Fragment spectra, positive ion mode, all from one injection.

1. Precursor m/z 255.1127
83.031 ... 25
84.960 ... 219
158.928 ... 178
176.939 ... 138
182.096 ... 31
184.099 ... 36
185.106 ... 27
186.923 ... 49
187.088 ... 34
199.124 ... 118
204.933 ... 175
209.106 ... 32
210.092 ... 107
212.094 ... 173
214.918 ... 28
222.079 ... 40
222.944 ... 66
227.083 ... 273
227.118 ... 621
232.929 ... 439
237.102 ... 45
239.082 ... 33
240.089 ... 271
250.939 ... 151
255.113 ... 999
Likely formula C15H14N2O2 ([M+H]+, ion C15H15N2O2+). Retention time: 4.3 min.

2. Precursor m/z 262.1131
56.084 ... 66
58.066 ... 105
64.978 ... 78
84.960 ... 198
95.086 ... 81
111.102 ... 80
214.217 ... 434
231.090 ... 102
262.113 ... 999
Low-mass fragments fit 95.086 C7H11+, 58.066 C3H8N+. Retention time: 4.4 min.

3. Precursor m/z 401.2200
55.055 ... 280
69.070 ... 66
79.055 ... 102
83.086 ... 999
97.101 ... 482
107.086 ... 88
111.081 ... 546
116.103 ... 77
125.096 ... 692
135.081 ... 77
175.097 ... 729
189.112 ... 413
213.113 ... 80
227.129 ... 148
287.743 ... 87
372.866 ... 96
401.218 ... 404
Low-mass fragments fit 135.081 C9H11O+, 125.096 C8H13O+, 111.081 C7H11O+, 107.086 C8H11+, 97.101 C7H13+, 83.086 C6H11+, 79.055 C6H7+, 69.070 C5H9+, 55.055 C4H7+. Retention time: 4.4 min.

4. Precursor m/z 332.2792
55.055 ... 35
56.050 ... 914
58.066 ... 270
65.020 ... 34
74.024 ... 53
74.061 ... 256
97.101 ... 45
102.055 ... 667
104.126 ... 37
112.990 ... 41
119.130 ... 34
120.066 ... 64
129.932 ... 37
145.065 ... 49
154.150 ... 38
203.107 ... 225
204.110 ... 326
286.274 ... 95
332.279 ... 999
Likely formula C18H37NO4 ([M+H]+, ion C18H38NO4+). Retention time: 4.6 min.
Peak assignments: 56.050 C3H6N+ | 58.066 C3H8N+ | 74.024 C2H4NO2+ | 74.061 C3H8NO+ | 97.101 C7H13+ | 102.055 C4H8NO2+ | 120.066 C4H10NO3+ | 286.274 C17H36NO2+ | 332.279 precursor

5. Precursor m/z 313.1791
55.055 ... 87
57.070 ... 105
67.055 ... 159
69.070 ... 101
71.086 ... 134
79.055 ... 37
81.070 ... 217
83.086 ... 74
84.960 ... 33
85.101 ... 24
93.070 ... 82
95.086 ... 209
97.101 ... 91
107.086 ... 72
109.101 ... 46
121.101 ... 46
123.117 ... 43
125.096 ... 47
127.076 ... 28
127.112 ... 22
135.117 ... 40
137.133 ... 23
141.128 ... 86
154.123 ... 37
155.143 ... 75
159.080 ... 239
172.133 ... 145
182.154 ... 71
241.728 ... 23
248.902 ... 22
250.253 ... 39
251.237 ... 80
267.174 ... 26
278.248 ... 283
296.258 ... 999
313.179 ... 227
Ion formula C20H25O3+; adduct and structure open. This scan alone may not settle the call. Much of the strong signal is not assigned to this ion. Retention time: 4.6 min.

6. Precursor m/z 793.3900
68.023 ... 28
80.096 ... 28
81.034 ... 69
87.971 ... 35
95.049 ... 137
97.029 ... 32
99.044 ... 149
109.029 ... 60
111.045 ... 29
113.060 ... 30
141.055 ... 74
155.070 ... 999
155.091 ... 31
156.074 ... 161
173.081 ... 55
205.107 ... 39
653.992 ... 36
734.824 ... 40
Low-mass fragments fit 173.081 C8H13O4+, 155.070 C8H11O3+, 141.055 C7H9O3+, 109.029 C6H5O2+, 99.044 C5H7O2+, 95.049 C6H7O+, 81.034 C5H5O+. Retention time: 5.0 min.

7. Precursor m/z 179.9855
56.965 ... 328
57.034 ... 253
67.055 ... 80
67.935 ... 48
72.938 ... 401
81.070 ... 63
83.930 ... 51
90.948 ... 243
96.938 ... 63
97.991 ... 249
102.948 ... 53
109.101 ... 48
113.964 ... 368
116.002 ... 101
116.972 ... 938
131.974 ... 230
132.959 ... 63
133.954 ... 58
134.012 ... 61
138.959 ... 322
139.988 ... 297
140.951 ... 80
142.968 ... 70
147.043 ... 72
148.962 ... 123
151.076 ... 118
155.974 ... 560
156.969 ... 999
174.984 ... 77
Reads as inorganic or metal-containing ion. Retention time: 5.0 min.

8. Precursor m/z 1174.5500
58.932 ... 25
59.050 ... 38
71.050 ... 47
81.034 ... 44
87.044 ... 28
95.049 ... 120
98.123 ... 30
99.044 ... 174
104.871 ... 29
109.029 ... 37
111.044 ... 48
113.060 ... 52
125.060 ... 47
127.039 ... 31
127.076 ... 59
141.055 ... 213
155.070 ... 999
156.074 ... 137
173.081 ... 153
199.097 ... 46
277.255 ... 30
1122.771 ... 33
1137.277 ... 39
Low-mass fragments fit 173.081 C8H13O4+, 155.070 C8H11O3+, 141.055 C7H9O3+, 127.076 C7H11O2+, 113.060 C6H9O2+, 99.044 C5H7O2+, 95.049 C6H7O+. Retention time: 5.5 min.

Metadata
Species: Homo sapiens
MS platform: Q Exactive
This injection: time: 19:00 h; extract: 80% methanol; material: saliva
Project: SEED - Saliva Dataset
